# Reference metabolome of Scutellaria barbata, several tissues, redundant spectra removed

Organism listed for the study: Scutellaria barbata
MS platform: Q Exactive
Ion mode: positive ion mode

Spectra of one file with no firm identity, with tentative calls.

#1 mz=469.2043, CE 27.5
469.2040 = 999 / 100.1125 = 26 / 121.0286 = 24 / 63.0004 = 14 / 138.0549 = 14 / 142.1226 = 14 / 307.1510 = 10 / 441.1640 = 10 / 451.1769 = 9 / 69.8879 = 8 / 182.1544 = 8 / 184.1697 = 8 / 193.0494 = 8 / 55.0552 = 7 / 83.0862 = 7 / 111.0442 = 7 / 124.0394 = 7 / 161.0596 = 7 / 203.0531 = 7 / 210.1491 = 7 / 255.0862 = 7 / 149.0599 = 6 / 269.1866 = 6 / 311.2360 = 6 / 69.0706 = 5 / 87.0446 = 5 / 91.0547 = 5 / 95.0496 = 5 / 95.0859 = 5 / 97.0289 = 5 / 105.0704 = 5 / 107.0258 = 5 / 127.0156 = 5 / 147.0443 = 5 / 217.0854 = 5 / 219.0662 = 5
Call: Precursor loses C6H10O5 to 307.1510. Small ions: 142.1226 C8H16NO+, 138.0549 C7H8NO2+, 124.0394 C6H6NO2+, 111.0442 C6H7O2+, 105.0704 C8H9+, 100.1125 C6H14N+, 97.0289 C5H5O2+, 95.0859 C7H11+, 95.0496 C6H7O+, 91.0547 C7H7+, 87.0446 C4H7O2+, 83.0862 C6H11+. Possible markers: 91.0547 (benzyl or tropylium). No formula scored well. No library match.

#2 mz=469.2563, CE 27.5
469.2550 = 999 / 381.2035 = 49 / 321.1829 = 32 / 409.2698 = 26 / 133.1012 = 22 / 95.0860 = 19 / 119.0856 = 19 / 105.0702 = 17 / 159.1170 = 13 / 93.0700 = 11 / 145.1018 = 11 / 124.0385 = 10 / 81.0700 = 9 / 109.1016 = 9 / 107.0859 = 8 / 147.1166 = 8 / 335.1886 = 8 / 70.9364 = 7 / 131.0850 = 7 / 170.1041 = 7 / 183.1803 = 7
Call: Best ion formula, uncertain: C26H38NaO6+. Estimated probability 0.83.
Peak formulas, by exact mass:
469.2550 C26H38NaO6+ precursor
381.2035 C22H30NaO4+ (loss of C4H8O2)
321.1829 C20H26NaO2+
159.1170 C12H15+
147.1166 C11H15+
145.1018 C11H13+
133.1012 C10H13+
131.0850 C10H11+
119.0856 C9H11+
109.1016 C8H13+
107.0859 C8H11+
105.0702 C8H9+
95.0860 C7H11+
93.0700 C7H9+
81.0700 C6H9+

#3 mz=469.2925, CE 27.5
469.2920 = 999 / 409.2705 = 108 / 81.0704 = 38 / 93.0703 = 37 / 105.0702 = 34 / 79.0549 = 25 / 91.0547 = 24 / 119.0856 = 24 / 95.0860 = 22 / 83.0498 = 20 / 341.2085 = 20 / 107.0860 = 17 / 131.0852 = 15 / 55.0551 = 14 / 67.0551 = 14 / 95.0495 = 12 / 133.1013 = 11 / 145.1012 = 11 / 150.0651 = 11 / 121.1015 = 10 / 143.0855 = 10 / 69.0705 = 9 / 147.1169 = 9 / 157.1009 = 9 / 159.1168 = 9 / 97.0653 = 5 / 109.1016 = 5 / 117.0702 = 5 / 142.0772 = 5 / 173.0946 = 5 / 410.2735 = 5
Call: Best ion formula, uncertain: C27H42NaO5+. Estimated probability 0.84.
Ranked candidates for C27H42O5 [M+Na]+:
COC(=O)CCC(C)C1CCC2C3CCC4CC(OC(C)=O)CCC4(C)C3=CC(O)C12C: 0.14
COC(=O)CCC(C)C1CCC2C3CCC4CC(OC(C)=O)CCC4(C)C3C3OC3C12C: 0.08
CC(=O)OC1CCC2(C)C(CCC3C2CC(OC(C)=O)C2(C)C(C(C)CC=O)CCC32)C1: 0.06
something else: 0.72
Peak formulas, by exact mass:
469.2920 C27H42NaO5+ precursor
409.2705 C25H38NaO3+ (loss of C2H4O2)
341.2085 C20H30NaO3+
173.0946 C10H14NaO+
159.1168 C12H15+
157.1009 C12H13+
147.1169 C11H15+
145.1012 C11H13+
143.0855 C11H11+
133.1013 C10H13+
131.0852 C10H11+
121.1015 C9H13+
119.0856 C9H11+
117.0702 C9H9+
109.1016 C8H13+
107.0860 C8H11+
105.0702 C8H9+
97.0653 C6H9O+
95.0860 C7H11+
95.0495 C6H7O+
93.0703 C7H9+
91.0547 C7H7+
83.0498 C5H7O+
81.0704 C6H9+
79.0549 C6H7+
69.0705 C5H9+
67.0551 C5H7+
55.0551 C4H7+
